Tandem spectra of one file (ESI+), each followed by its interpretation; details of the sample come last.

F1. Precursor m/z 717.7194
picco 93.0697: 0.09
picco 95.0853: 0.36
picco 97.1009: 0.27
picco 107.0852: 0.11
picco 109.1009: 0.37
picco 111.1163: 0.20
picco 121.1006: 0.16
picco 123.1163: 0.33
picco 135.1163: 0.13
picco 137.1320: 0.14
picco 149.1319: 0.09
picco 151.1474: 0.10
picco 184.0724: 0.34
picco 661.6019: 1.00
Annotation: By mass alone: 149.1319 C11H17+, 137.1320 C10H17+, 135.1163 C10H15+, 123.1163 C9H15+, 111.1163 C8H15+, 109.1009 C8H13+, 107.0852 C8H11+, 97.1009 C7H13+, 95.0853 C7H11+, 93.0697 C7H9+. No confident formula. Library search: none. Retention time: 67.9 min.

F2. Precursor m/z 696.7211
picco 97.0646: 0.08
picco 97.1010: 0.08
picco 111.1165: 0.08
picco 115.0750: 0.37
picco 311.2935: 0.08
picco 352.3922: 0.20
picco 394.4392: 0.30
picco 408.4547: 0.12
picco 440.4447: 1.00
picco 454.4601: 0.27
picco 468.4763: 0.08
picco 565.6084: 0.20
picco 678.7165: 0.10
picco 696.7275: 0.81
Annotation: By mass alone: 111.1165 C8H15+, 97.1010 C7H13+. Tentative formulas, best first: C45H94NO3+ (score 0.32, explains 94%). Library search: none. Retention time: 67.9 min.

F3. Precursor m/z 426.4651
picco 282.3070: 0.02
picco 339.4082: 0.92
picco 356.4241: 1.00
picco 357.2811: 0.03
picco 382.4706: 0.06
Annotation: Composition C28H60NO+; not identified further. A better scan would help confirm this. Retention time: 68.0 min.

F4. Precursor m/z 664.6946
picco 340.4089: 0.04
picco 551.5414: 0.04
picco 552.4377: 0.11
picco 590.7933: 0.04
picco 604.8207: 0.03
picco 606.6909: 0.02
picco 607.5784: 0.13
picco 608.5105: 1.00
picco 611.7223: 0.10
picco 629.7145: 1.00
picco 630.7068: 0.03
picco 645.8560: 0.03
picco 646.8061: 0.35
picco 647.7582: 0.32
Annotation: Best ion formula, uncertain: C44H90NO2+. A better scan would help confirm this. Much of the strong signal is not assigned to this ion. Retention time: 68.0 min.

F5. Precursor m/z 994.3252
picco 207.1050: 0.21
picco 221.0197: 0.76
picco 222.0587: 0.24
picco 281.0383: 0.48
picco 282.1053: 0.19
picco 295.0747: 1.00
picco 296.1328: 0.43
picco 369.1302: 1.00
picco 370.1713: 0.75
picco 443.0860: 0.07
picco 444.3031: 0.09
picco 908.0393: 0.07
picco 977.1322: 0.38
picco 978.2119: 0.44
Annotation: Reads as siloxane background ion. A better scan would help confirm this. Retention time: 68.1 min.

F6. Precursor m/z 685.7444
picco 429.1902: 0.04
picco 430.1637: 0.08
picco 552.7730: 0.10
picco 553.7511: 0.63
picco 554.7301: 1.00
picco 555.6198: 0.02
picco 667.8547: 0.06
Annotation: Reads as inorganic or metal-containing ion. A better scan would help confirm this. Retention time: 68.2 min.

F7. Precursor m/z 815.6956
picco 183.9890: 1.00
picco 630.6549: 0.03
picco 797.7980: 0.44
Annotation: Best ion formula, uncertain: C47H96N2O6P+. Retention time: 68.3 min.

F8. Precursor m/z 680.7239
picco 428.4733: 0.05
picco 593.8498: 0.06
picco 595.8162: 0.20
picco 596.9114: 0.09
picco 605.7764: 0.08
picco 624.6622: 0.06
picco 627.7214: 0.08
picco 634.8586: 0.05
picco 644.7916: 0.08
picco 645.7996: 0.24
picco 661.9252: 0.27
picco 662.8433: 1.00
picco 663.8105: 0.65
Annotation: Reads as inorganic or metal-containing ion. Retention time: 68.3 min.

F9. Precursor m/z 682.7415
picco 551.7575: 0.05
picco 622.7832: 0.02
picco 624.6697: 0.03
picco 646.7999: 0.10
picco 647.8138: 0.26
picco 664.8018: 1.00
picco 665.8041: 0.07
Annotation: Reads as inorganic or metal-containing ion. A better scan would help confirm this. Retention time: 68.3 min.

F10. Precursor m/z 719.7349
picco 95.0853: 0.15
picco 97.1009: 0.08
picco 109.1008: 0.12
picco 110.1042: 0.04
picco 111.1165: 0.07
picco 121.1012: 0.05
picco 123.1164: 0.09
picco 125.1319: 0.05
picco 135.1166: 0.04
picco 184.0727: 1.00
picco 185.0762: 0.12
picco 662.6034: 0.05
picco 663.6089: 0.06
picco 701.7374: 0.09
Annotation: By mass alone: 123.1164 C9H15+, 121.1012 C9H13+, 111.1165 C8H15+, 109.1008 C8H13+, 97.1009 C7H13+, 95.0853 C7H11+. No confident formula. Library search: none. Retention time: 68.4 min.

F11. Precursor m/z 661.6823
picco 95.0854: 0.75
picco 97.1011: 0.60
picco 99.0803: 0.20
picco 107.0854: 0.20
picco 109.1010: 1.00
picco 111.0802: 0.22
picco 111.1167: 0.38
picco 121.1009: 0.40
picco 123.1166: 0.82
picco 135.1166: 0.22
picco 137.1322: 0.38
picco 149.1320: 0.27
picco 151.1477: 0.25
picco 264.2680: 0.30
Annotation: Tentative formulas, best first: C45H89O2+ (score 0.86, explains 88%). Top candidate: [M+H]+ of C45H88O2. If C45H89O2+: main product ions: 151.1477 C11H19+, 149.1320 C11H17+, 137.1322 C10H17+, 135.1166 C10H15+, 123.1166 C9H15+, 121.1009 C9H13+, 111.1167 C8H15+, 111.0802 C7H11O+, 109.1010 C8H13+, 107.0854 C8H11+, 99.0803 C6H11O+, 97.1011 C7H13+, 95.0854 C7H11+. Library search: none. Retention time: 68.4 min.

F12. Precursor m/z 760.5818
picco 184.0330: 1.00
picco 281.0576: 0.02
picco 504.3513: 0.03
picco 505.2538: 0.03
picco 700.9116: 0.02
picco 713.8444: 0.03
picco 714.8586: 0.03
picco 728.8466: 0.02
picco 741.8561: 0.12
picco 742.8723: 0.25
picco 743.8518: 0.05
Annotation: Composition C42H83NO8P+; not identified further. A better scan would help confirm this. Retention time: 68.5 min.

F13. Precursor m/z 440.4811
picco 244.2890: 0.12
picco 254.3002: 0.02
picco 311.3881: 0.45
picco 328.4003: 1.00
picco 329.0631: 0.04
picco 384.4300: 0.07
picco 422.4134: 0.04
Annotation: Composition C29H62NO+; not identified further. A better scan would help confirm this. Much of the strong signal is not assigned to this ion. Retention time: 68.5 min.

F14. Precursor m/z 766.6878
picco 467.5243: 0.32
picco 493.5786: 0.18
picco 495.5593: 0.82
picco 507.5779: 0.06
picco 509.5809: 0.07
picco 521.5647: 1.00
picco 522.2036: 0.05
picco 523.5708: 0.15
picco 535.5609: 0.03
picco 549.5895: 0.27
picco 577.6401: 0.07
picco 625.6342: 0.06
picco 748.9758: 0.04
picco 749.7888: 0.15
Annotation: Composition C47H92NO6+; not identified further. A better scan would help confirm this. Retention time: 68.6 min.

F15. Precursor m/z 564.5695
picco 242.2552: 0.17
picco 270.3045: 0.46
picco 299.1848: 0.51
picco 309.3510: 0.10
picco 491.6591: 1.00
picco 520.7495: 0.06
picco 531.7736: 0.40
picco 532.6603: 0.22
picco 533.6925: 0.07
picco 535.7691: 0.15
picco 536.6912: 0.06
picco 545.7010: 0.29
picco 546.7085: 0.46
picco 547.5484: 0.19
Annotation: Composition C37H74NO2+; not identified further. A better scan would help confirm this. Retention time: 68.6 min.

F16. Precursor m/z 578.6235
picco 95.0853: 0.15 = C7H11+
picco 97.1009: 0.17 = C7H13+
picco 109.1010: 0.15 = C8H13+
picco 200.1999: 0.12 = C12H26NO+
picco 266.2832: 0.13 = C18H36N+
picco 268.2992: 0.20 = C18H38N+
picco 294.3144: 0.75 = C20H40N+
picco 296.3303: 0.23 = C20H42N+
picco 322.3455: 0.26 = C22H44N+
picco 324.3614: 0.77 = C22H46N+
picco 328.3564: 0.14 = C21H46NO+
picco 350.3766: 0.13 = C24H48N+
picco 560.6112: 1.00 = C39H78N+
picco 561.6146: 0.22
Annotation: Ion C39H80NO+, likely [M+H]+ of C39H79NO; structure open. A better scan would help confirm this. Retention time: 68.7 min.

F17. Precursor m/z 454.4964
picco 216.2314: 0.08 = C13H30NO+
picco 282.3148: 0.64 = C19H40N+
picco 283.3225: 0.09
picco 284.3303: 0.39 = C19H42N+
picco 300.3251: 1.00 = C19H42NO+
picco 410.4708: 0.04
picco 454.4966: 0.78 = C30H64NO+ precursor
Annotation: Ion C30H64NO+, likely [M]+ of C30H64NO; structure open. Retention time: 68.7 min.

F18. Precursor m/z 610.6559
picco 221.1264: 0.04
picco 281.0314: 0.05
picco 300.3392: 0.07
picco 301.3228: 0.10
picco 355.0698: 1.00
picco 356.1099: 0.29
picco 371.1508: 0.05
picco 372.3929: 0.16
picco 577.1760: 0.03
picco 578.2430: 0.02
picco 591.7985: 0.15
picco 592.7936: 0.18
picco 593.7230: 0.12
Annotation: Reads as siloxane background ion. A better scan would help confirm this. Retention time: 68.7 min.

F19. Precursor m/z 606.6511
picco 95.0854: 0.01
picco 97.1010: 0.01
picco 284.2940: 0.39 = C18H38NO+
picco 285.2970: 0.01
picco 300.3253: 0.06 = C19H42NO+
picco 312.3253: 0.02 = C20H42NO+
picco 326.3411: 0.01
picco 340.3566: 0.38 = C22H46NO+
picco 341.3593: 0.01
picco 356.3877: 0.05 = C23H50NO+
picco 606.6533: 1.00 = C41H84NO+ precursor
Annotation: Best ion formula, uncertain: C41H84NO+. Retention time: 68.9 min.
Structure candidates for C41H83NO [M+H]+, most likely first: CCCCCCCCCCCCCCCCCCCCCC(=O)NCCCCCCCCCCCCCCCCCCC (in silico) 0.07 | CCCCCCCCCCCCCCCCCCCCCCCNC(=O)CCCCCCCCCCCCCCCCC (in silico) 0.05 | other 0.88

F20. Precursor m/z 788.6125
picco 184.0586: 1.00 = C8H10NO4+
picco 185.0577: 0.03
picco 265.3182: 0.03
picco 502.5312: 0.04 = C35H68N+
picco 504.5559: 0.04
picco 524.4881: 0.02
picco 603.6552: 0.15
picco 647.6662: 0.04
picco 727.9559: 0.03
picco 728.8762: 0.05
picco 756.9695: 0.02
picco 769.8962: 0.23
picco 770.9177: 0.30
picco 771.8782: 0.03
Annotation: Ion C44H87NO8P+, likely [M+H]+ of C44H86NO8P; structure open. A better scan would help confirm this. Retention time: 68.9 min.

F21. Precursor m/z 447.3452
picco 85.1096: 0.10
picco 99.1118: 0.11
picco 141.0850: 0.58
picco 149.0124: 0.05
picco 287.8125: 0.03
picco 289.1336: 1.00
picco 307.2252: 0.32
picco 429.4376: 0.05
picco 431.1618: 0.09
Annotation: Best ion formula, uncertain: C28H47O4+. Much of the strong signal is not assigned to this ion. Retention time: 68.9 min.

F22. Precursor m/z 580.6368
picco 268.2993: 0.03 = C18H38N+
picco 282.3149: 0.02 = C19H40N+
picco 294.3147: 0.02 = C20H40N+
picco 295.3185: 0.02
picco 296.3307: 0.06 = C20H42N+
picco 300.3254: 0.09 = C19H42NO+
picco 324.3617: 0.06 = C22H46N+
picco 325.3650: 0.03
picco 328.3564: 0.01 = C21H46NO+
picco 352.3929: 0.02 = C24H50N+
picco 356.3877: 0.02 = C23H50NO+
picco 561.6146: 0.05
picco 562.6266: 0.06 = C39H80N+
picco 580.6356: 1.00 = C39H82NO+ precursor
Annotation: Ion C39H82NO+, likely [M+H]+ of C39H81NO; structure open. Retention time: 68.9 min.

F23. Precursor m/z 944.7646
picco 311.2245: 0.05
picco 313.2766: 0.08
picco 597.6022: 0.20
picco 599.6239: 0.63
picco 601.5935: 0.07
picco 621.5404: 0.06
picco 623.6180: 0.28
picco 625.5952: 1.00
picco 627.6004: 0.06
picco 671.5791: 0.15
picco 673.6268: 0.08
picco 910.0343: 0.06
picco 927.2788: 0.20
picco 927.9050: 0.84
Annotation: Best ion formula, uncertain: C61H102NO6+. Retention time: 69.0 min.

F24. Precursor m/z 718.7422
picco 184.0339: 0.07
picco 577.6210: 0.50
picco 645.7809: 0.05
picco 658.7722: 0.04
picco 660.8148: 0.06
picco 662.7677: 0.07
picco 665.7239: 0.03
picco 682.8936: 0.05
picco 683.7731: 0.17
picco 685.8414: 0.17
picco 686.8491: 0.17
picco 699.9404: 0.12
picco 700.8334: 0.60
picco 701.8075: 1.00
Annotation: Best ion formula, uncertain: C48H96NO2+. A better scan would help confirm this. Much of the strong signal is not assigned to this ion. Retention time: 69.0 min.

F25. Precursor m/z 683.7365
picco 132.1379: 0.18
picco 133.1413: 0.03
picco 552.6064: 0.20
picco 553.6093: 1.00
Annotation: Reads as inorganic or metal-containing ion. A better scan would help confirm this. Retention time: 69.0 min.

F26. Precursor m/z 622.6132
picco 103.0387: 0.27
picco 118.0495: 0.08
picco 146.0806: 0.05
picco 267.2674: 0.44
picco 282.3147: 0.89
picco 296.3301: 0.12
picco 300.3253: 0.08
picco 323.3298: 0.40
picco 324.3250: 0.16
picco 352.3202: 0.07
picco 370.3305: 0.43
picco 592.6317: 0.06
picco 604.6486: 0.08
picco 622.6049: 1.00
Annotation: By mass alone: 146.0806 C6H12NO3+, 118.0495 C4H8NO3+, 103.0387 C4H7O3+. Tentative formulas, best first: C40H80NO3+ (score 0.35, explains 90%). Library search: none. Retention time: 69.0 min.

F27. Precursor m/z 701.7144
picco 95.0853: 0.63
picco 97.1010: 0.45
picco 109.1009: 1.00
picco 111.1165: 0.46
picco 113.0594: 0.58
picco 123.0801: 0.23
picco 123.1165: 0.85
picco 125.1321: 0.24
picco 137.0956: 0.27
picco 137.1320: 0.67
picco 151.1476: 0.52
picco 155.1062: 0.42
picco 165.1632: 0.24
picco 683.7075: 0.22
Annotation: Mass differences fit H2O to 683.7075. Tentative formulas, best first: C48H93O2+ (score 0.84, explains 100%). If C48H93O2+: fragments: 683.7075 C48H91O+, 165.1632 C12H21+, 155.1062 C9H15O2+, 151.1476 C11H19+, 137.1320 C10H17+, 137.0956 C9H13O+, 125.1321 C9H17+, 123.1165 C9H15+, 123.0801 C8H11O+, 113.0594 C6H9O2+, 111.1165 C8H15+, 109.1009 C8H13+, 97.1010 C7H13+, 95.0853 C7H11+. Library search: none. Retention time: 69.0 min.

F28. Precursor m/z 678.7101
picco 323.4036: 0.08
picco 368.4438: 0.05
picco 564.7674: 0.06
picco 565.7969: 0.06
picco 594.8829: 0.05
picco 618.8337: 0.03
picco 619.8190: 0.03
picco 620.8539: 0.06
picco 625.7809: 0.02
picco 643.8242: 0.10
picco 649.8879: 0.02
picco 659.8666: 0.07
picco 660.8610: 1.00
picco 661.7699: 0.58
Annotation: Composition C45H92NO2+; not identified further. A better scan would help confirm this. Retention time: 69.1 min.

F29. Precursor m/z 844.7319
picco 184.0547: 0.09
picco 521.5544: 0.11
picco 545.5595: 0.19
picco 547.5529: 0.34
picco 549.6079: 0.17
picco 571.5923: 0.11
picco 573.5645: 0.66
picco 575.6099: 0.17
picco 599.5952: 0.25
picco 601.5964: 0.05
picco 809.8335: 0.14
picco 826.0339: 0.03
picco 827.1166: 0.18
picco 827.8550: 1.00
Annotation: Composition C53H98NO6+; not identified further. A better scan would help confirm this. Retention time: 69.1 min.

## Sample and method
Organism or sample type: Homo sapiens
MS platform: LTQ Orbitrap Velos
Sample metadata: treatment: icMERS-CoV infection; method: lipidomics LC-MS/MS, HSST3 column, positive mode; material: primary lung fibroblasts; time: 24 h
Data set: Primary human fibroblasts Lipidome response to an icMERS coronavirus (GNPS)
